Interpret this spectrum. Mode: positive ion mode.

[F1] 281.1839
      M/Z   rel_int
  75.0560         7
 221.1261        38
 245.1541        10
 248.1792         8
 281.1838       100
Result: Tentatively Leu-leu-ome, COC(=O)C(CC(C)C)NC(=O)C(N)CC(C)C or a related isomer (C13H26N2O3, [M+Na]+). Another ion of the same compound would help confirm this. Estimated probability 0.70. Eluted at 184 s.

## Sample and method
Sample origin: Rattus norvegicus
Mass spectrometer: Q Exactive
Preparation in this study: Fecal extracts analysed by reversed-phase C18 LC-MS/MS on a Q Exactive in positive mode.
This injection: treatment: prebiotic diet; setting: normal light-dark cycle; material: feces
Study: ONR Primary - Rat - fecal
MassIVE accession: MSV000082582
